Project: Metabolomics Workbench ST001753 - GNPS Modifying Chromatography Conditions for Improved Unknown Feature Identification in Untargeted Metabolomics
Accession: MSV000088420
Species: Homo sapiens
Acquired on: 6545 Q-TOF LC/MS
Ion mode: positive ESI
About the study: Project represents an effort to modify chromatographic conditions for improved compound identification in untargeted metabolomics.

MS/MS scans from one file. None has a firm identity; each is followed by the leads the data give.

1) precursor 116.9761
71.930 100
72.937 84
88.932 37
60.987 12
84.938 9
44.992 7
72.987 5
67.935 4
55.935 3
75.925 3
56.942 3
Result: Reads as inorganic or metal-containing ion. Confidence 0.80.

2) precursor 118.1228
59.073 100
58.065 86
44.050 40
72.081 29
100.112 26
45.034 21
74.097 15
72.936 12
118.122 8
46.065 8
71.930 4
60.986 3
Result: Likely N,N-Diethylethanolamine, CCN(CC)CCO (C6H15NO, [M+H]+). Class: Organonitrogen compounds. Confidence 0.80.
Annotated peaks: m/z 118.122 C6H16NO+ precursor; m/z 100.112 C6H14N+ loss of H2O; m/z 74.097 C4H12N+ loss of C2H4O; m/z 72.081 C4H10N+ loss of C2H6O; m/z 58.065 C3H8N+ loss of C3H8O; m/z 46.065 C2H8N+ loss of C4H8O; m/z 45.034 C2H5O+ loss of C4H11N; m/z 44.050 C2H6N+ loss of C4H10O
Candidates for C6H15NO [M+H]+, with the chance of each: 0.80 N,N-Diethylethanolamine, CCN(CC)CCO; 0.20 not listed

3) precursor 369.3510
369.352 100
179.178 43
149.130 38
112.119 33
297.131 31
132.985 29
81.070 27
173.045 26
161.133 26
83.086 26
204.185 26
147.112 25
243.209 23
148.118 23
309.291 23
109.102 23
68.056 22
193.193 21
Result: Ion formula C27H45+; adduct and structure open. Some main peaks are unassigned, so the spectrum may be mixed.

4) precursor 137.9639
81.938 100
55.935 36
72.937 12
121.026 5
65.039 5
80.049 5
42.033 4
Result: Reads as inorganic or metal-containing ion. Confidence 0.80.

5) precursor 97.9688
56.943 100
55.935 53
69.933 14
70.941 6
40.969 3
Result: Reads as inorganic or metal-containing ion. Confidence 0.80.

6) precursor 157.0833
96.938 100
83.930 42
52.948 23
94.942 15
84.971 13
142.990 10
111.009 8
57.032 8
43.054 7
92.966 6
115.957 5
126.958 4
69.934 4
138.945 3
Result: Reads as inorganic or metal-containing ion. Confidence 0.80.

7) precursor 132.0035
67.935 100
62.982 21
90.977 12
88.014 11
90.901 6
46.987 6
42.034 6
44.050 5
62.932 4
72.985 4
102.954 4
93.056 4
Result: Reads as inorganic or metal-containing ion. Confidence 0.80.

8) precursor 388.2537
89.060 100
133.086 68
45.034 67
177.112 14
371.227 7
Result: Likely Octaethylene glycol, OCCOCCOCCOCCOCCOCCOCCOCCO (C16H34O9, [M+NH4]+). Class: Organooxygen compounds. Confidence 0.85.
Annotated peaks: m/z 371.227 C16H35O9+ loss of NH3; m/z 177.112 C8H17O4+ (piece *CCOCCOCCOCCO); m/z 133.086 C6H13O3+ (piece *CCOCCOCCO); m/z 89.060 C4H9O2+ (piece *CCOCCO); m/z 45.034 C2H5O+
Candidates for C16H34O9 [M+NH4]+, with the chance of each: 0.85 Octaethylene glycol, OCCOCCOCCOCCOCCOCCOCCOCCO; 0.15 not listed

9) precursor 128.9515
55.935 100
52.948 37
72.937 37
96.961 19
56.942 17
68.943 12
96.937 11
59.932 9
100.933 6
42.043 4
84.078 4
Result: Reads as inorganic or metal-containing ion. Confidence 0.80.

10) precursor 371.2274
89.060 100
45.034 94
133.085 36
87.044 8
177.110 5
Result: Best ion formula, uncertain: C16H35O9+. Confidence 0.80.
Annotated peaks: m/z 133.085 C6H13O3+; m/z 89.060 C4H9O2+; m/z 87.044 C4H7O2+; m/z 45.034 C2H5O+

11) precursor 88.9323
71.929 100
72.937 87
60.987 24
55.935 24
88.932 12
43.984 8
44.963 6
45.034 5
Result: Reads as inorganic or metal-containing ion. Confidence 0.80.

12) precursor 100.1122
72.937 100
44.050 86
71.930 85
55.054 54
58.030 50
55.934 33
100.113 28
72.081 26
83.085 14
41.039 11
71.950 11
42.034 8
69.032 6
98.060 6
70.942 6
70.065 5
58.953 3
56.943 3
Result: C6H14N+; most likely C6H13N as [M+H]+. No structure assigned. Some main peaks are unassigned, so the spectrum may be mixed.

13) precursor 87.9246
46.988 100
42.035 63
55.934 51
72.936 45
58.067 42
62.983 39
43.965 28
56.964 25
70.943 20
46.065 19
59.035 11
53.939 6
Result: Reads as inorganic or metal-containing ion. Confidence 0.80.

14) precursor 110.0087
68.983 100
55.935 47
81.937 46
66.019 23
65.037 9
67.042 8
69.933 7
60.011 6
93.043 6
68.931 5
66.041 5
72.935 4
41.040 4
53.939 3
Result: Reads as inorganic or metal-containing ion. Confidence 0.80.

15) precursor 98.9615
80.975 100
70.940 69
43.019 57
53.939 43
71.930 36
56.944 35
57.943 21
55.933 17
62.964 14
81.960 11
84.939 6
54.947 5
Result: Reads as inorganic or metal-containing ion. Confidence 0.80.
